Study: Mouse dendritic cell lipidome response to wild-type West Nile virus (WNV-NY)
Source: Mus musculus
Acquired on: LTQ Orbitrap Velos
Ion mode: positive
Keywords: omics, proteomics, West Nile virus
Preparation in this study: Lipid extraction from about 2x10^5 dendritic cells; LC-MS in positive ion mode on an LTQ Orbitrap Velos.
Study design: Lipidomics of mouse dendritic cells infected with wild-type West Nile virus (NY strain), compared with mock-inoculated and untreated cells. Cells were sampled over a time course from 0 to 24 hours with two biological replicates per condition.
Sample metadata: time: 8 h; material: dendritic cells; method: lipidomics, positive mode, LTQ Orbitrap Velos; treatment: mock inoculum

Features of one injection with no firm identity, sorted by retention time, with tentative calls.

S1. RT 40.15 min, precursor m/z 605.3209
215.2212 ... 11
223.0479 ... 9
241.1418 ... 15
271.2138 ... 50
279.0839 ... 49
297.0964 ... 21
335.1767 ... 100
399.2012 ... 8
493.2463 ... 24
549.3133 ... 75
Likely Bis (2,4-di-tert-butylphenyl) pentaerythritol diphosphite, CC(C)(C)c1ccc(OP2OCC3(CO2)COP(Oc2ccc(C(C)(C)C)cc2C(C)(C)C)OC3)c(C(C)(C)C)c1 (C33H50O6P2, [M+H]+). This scan alone may not settle the call.
Possible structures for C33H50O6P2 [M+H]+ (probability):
- Bis (2,4-di-tert-butylphenyl) pentaerythritol diphosphite, CC(C)(C)c1ccc(OP2OCC3(CO2)COP(Oc2ccc(C(C)(C)C)cc2C(C)(C)C)OC3)c(C(C)(C)C)c1 (73%)
- not listed (27%)
Peak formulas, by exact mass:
- m/z 335.1767 C12H33O6P2+

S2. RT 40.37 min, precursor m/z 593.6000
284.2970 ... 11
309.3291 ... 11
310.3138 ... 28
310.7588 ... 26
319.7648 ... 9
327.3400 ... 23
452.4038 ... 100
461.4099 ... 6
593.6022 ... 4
Ion formula probably C38H77N2O2+. Some main peaks are unassigned, so the spectrum may be mixed.

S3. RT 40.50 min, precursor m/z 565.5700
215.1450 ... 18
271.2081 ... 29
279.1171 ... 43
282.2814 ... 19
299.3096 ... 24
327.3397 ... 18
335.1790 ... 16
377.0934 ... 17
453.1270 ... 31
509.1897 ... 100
Ion formula probably C36H73N2O2+.

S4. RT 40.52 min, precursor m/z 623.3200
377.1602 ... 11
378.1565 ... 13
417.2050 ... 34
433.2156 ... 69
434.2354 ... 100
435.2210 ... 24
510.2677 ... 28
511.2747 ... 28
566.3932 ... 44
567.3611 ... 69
Ion formula probably C33H51O7P2+. The selected precursor is its M+2 isotope peak.

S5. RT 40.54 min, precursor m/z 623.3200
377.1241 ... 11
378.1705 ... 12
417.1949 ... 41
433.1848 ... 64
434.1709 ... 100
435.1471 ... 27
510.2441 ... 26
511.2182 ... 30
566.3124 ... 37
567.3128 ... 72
Ion formula probably C33H51O7P2+. The selected precursor is its M+2 isotope peak.

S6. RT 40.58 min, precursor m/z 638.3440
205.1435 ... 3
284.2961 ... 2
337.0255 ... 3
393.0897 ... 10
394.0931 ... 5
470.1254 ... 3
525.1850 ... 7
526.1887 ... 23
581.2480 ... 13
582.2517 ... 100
Ion formula probably C33H54NO7P2+. Another ion of the same compound would help confirm this. Some main peaks are unassigned, so the spectrum may be mixed.

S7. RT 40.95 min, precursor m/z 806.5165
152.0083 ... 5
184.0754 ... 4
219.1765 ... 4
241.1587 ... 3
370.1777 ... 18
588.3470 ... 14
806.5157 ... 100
Tentatively CC(C)Cc1cc(Cn2c(=O)n(Cc3cc(CC(C)C)c(O)c(C(C)(C)C)c3)c(=O)n(Cc3cc(CC(C)C)c(O)c(C(C)(C)C)c3)c2=O)cc(C(C)(C)C)c1O or a related isomer (C48H69N3O6, [M+Na]+).
Possible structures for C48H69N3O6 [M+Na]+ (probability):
- Irganox 3114, CC(C)(C)c1cc(Cn2c(=O)n(Cc3cc(C(C)(C)C)c(O)c(C(C)(C)C)c3)c(=O)n(Cc3cc(C(C)(C)C)c(O)c(C(C)(C)C)c3)c2=O)cc(C(C)(C)C)c1O (30%)
- CC(C)Cc1cc(Cn2c(=O)n(Cc3cc(CC(C)C)c(O)c(C(C)(C)C)c3)c(=O)n(Cc3cc(CC(C)C)c(O)c(C(C)(C)C)c3)c2=O)cc(C(C)(C)C)c1O (3%)
- not listed (67%)
Peak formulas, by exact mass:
- m/z 806.5157 precursor
- m/z 152.0083 C3H3N3NaO3+

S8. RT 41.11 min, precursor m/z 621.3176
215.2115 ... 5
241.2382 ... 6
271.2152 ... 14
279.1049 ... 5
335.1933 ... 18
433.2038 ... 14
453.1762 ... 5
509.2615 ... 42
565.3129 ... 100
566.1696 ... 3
Ion formula C33H51O7P2+; adduct and structure open. This scan alone may not settle the call. Some main peaks are unassigned, so the spectrum may be mixed.

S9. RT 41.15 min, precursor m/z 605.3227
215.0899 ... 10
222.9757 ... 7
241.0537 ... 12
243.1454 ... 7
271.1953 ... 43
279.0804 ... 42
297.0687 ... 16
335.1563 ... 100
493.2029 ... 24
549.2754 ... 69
Ion formula C33H51O6P2+; adduct and structure open. This scan alone may not settle the call.

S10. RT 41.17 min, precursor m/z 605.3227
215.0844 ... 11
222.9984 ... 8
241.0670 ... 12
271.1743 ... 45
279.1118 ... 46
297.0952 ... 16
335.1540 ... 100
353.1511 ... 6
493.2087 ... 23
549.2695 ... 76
Ion formula C33H51O6P2+; adduct and structure open. This scan alone may not settle the call.

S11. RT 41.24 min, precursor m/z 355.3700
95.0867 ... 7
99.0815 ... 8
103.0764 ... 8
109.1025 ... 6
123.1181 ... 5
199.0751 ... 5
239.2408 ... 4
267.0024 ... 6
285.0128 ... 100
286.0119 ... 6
Likely siloxane background ion.

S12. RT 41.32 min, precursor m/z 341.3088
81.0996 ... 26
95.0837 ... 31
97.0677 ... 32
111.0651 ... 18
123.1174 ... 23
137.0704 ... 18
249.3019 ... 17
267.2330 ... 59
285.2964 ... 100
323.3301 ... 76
Ion formula C21H41O3+; adduct and structure open. This scan alone may not settle the call. Some main peaks are unassigned, so the spectrum may be mixed.

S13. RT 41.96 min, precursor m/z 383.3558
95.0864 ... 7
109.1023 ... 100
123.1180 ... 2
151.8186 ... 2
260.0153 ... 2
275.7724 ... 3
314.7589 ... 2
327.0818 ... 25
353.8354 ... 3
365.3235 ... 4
Ion formula probably C24H47O3+. This scan alone may not settle the call.
Possible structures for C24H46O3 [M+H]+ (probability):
- CCCCCCCCCCCCCCCC(=O)OC(C)C1CCC(O)CC1 (in silico) (4%)
- 4-(oxolan-2-yl)butan-2-yl hexadecanoate, CCCCCCCCCCCCCCCC(=O)OC(C)CCC1CCCO1 (4%)
- 2-octyl-2-(2-octyloxolan-2-yl)oxyoxolane, CCCCCCCCC1(OC2(CCCCCCCC)CCCO2)CCCO1 (4%)
- not listed (88%)
Peak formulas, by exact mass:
- m/z 109.1023 C8H13+
- m/z 95.0864 C7H11+

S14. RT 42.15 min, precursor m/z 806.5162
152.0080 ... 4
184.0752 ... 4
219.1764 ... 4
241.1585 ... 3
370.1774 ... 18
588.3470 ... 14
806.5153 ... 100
Tentatively CC(C)Cc1cc(Cn2c(=O)n(Cc3cc(CC(C)C)c(O)c(C(C)(C)C)c3)c(=O)n(Cc3cc(CC(C)C)c(O)c(C(C)(C)C)c3)c2=O)cc(C(C)(C)C)c1O or a related isomer (C48H69N3O6, [M+Na]+).
Possible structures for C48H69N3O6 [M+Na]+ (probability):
- Irganox 3114, CC(C)(C)c1cc(Cn2c(=O)n(Cc3cc(C(C)(C)C)c(O)c(C(C)(C)C)c3)c(=O)n(Cc3cc(C(C)(C)C)c(O)c(C(C)(C)C)c3)c2=O)cc(C(C)(C)C)c1O (30%)
- CC(C)Cc1cc(Cn2c(=O)n(Cc3cc(CC(C)C)c(O)c(C(C)(C)C)c3)c(=O)n(Cc3cc(CC(C)C)c(O)c(C(C)(C)C)c3)c2=O)cc(C(C)(C)C)c1O (3%)
- not listed (67%)
Peak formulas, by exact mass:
- m/z 806.5153 precursor
- m/z 152.0080 C3H3N3NaO3+

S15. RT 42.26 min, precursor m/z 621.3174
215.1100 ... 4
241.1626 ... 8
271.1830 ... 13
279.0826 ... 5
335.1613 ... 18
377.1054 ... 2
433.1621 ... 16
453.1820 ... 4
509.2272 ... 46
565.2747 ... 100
Ion formula C33H51O7P2+; adduct and structure open. This scan alone may not settle the call.

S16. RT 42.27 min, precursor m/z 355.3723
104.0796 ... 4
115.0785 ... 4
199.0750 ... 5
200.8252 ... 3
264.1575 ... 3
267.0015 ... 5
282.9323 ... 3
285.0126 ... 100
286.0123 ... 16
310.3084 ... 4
Likely siloxane background ion.

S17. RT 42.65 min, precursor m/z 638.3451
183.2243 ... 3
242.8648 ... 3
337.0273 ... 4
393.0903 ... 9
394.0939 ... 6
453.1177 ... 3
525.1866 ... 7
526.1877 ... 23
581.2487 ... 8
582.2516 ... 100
Ion formula probably C33H54NO7P2+. Another ion of the same compound would help confirm this. Some main peaks are unassigned, so the spectrum may be mixed.

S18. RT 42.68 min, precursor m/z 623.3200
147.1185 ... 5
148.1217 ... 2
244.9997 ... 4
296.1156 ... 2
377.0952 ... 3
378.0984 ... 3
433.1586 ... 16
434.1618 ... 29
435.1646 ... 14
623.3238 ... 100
Ion formula probably C33H51O7P2+. The selected precursor is its M+2 isotope peak.

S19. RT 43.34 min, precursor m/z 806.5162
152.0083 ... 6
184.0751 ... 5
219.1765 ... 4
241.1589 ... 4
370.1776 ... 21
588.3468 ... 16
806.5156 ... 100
Tentatively CC(C)Cc1cc(Cn2c(=O)n(Cc3cc(CC(C)C)c(O)c(C(C)(C)C)c3)c(=O)n(Cc3cc(CC(C)C)c(O)c(C(C)(C)C)c3)c2=O)cc(C(C)(C)C)c1O or a related isomer (C48H69N3O6, [M+Na]+).
Possible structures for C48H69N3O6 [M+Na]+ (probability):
- Irganox 3114, CC(C)(C)c1cc(Cn2c(=O)n(Cc3cc(C(C)(C)C)c(O)c(C(C)(C)C)c3)c(=O)n(Cc3cc(C(C)(C)C)c(O)c(C(C)(C)C)c3)c2=O)cc(C(C)(C)C)c1O (30%)
- CC(C)Cc1cc(Cn2c(=O)n(Cc3cc(CC(C)C)c(O)c(C(C)(C)C)c3)c(=O)n(Cc3cc(CC(C)C)c(O)c(C(C)(C)C)c3)c2=O)cc(C(C)(C)C)c1O (3%)
- not listed (67%)
Peak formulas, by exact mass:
- m/z 806.5156 precursor
- m/z 152.0083 C3H3N3NaO3+

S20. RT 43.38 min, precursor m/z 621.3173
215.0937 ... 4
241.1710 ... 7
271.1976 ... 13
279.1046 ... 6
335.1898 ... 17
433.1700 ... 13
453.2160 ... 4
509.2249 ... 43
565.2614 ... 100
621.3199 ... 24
Ion formula C33H51O7P2+; adduct and structure open. This scan alone may not settle the call.

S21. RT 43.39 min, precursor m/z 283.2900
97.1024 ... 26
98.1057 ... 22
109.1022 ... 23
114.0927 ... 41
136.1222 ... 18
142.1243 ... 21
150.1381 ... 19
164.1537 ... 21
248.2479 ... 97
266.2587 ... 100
No formula scored well. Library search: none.

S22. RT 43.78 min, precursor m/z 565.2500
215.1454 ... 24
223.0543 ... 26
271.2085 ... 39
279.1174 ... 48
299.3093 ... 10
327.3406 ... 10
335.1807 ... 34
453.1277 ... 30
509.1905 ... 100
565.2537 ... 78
Ion formula probably C29H43O7P2+.
Peak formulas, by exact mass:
- m/z 565.2537 precursor
- m/z 509.1905 C25H35O7P2+
- m/z 453.1277 C21H27O7P2+
- m/z 271.2085 C19H27O+
- m/z 215.1454 C15H19O+

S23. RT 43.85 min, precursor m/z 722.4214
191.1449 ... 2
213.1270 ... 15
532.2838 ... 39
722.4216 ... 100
C42H57N3NaO6+; most likely C42H57N3O6 as [M+Na]+. No structure assigned.
Possible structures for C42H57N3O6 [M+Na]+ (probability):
- Antioxidant TH-1790, Cc1cc(C(C)(C)C)c(O)c(C)c1Cn1c(=O)n(Cc2c(C)cc(C(C)(C)C)c(O)c2C)c(=O)n(Cc2c(C)cc(C(C)(C)C)c(O)c2C)c1=O (30%)
- CCc1cc(Cn2c(=O)n(Cc3cc(CC)c(O)c(C(C)(C)C)c3)c(=O)n(Cc3cc(CC)c(O)c(C(C)(C)C)c3)c2=O)cc(C(C)(C)C)c1O (4%)
- CC(C)c1cc(Cn2c(=O)n(Cc3cc(C(C)C)c(O)c(C(C)C)c3)c(=O)n(Cc3cc(C(C)C)c(O)c(C(C)C)c3)c2=O)cc(C(C)C)c1O (4%)
- not listed (62%)
Peak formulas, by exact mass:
- m/z 722.4216 precursor
- m/z 191.1449 C13H19O+

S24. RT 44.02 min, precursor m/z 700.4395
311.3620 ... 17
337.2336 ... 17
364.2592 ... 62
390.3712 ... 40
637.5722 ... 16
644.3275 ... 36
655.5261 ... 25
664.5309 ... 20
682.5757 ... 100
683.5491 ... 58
Ion formula probably C42H58N3O6+. Another ion of the same compound would help confirm this. Some main peaks are unassigned, so the spectrum may be mixed.

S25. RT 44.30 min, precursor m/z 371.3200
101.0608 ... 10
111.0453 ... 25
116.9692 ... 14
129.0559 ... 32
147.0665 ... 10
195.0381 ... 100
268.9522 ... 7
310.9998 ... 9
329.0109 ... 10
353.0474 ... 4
Ion formula C22H43O4+; adduct and structure open. Some main peaks are unassigned, so the spectrum may be mixed.

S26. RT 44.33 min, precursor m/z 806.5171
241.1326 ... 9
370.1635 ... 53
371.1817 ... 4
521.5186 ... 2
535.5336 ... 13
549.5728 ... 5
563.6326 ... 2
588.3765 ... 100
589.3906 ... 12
C48H69N3NaO6+; most likely C48H69N3O6 as [M+Na]+. No structure assigned. This scan alone may not settle the call.
Possible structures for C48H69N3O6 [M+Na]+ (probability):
- Irganox 3114, CC(C)(C)c1cc(Cn2c(=O)n(Cc3cc(C(C)(C)C)c(O)c(C(C)(C)C)c3)c(=O)n(Cc3cc(C(C)(C)C)c(O)c(C(C)(C)C)c3)c2=O)cc(C(C)(C)C)c1O (30%)
- not listed (70%)
Peak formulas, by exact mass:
- m/z 241.1326 C13H18N2NaO+

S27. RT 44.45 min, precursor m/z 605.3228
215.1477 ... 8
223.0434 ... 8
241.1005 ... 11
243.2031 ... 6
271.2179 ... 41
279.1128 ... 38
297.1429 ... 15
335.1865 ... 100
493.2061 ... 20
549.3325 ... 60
Ion formula C33H51O6P2+; adduct and structure open. This scan alone may not settle the call.

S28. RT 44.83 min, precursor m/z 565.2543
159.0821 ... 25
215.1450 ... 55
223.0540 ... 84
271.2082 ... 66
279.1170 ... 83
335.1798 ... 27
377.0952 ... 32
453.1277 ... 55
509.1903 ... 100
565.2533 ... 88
Ion formula probably C29H43O7P2+.
Peak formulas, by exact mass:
- m/z 565.2533 precursor
- m/z 509.1903 C25H35O7P2+
- m/z 453.1277 C21H27O7P2+
- m/z 377.0952 C15H23O7P2+
- m/z 271.2082 C19H27O+
- m/z 215.1450 C15H19O+
- m/z 159.0821 C11H11O+

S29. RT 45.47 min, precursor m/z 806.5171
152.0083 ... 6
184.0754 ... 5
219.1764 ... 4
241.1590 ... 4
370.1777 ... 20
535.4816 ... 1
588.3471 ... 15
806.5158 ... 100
Tentatively CC(C)Cc1cc(Cn2c(=O)n(Cc3cc(CC(C)C)c(O)c(C(C)(C)C)c3)c(=O)n(Cc3cc(CC(C)C)c(O)c(C(C)(C)C)c3)c2=O)cc(C(C)(C)C)c1O or a related isomer (C48H69N3O6, [M+Na]+).
Possible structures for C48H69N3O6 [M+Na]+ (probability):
- Irganox 3114, CC(C)(C)c1cc(Cn2c(=O)n(Cc3cc(C(C)(C)C)c(O)c(C(C)(C)C)c3)c(=O)n(Cc3cc(C(C)(C)C)c(O)c(C(C)(C)C)c3)c2=O)cc(C(C)(C)C)c1O (30%)
- CC(C)Cc1cc(Cn2c(=O)n(Cc3cc(CC(C)C)c(O)c(C(C)(C)C)c3)c(=O)n(Cc3cc(CC(C)C)c(O)c(C(C)(C)C)c3)c2=O)cc(C(C)(C)C)c1O (3%)
- not listed (67%)
Peak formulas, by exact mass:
- m/z 806.5158 precursor
- m/z 152.0083 C3H3N3NaO3+

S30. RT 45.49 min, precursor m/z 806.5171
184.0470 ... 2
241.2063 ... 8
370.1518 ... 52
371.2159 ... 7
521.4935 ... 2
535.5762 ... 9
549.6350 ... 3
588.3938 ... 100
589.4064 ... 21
C48H69N3NaO6+; most likely C48H69N3O6 as [M+Na]+. No structure assigned. This scan alone may not settle the call.
Possible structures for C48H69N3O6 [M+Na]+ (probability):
- Irganox 3114, CC(C)(C)c1cc(Cn2c(=O)n(Cc3cc(C(C)(C)C)c(O)c(C(C)(C)C)c3)c(=O)n(Cc3cc(C(C)(C)C)c(O)c(C(C)(C)C)c3)c2=O)cc(C(C)(C)C)c1O (30%)
- not listed (70%)

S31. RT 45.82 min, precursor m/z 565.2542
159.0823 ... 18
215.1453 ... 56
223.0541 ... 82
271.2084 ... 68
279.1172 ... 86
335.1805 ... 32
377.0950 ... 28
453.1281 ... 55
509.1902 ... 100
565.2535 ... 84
Ion formula probably C29H43O7P2+.
Peak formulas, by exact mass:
- m/z 565.2535 precursor
- m/z 509.1902 C25H35O7P2+
- m/z 453.1281 C21H27O7P2+
- m/z 377.0950 C15H23O7P2+
- m/z 271.2084 C19H27O+
- m/z 215.1453 C15H19O+
- m/z 159.0823 C11H11O+

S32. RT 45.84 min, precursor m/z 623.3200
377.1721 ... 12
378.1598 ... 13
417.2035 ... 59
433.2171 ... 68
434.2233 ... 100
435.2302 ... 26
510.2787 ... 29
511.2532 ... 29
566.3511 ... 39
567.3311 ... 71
Ion formula probably C33H51O7P2+. The selected precursor is its M+2 isotope peak.

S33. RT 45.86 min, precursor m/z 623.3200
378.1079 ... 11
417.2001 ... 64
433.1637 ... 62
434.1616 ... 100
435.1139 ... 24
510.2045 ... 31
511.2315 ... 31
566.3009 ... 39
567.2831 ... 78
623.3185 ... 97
Ion formula probably C33H51O7P2+. The selected precursor is its M+2 isotope peak.

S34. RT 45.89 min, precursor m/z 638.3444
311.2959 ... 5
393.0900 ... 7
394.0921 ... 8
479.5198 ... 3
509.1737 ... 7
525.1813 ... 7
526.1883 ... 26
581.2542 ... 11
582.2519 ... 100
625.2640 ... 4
Ion formula probably C33H54NO7P2+. Another ion of the same compound would help confirm this. Some main peaks are unassigned, so the spectrum may be mixed.
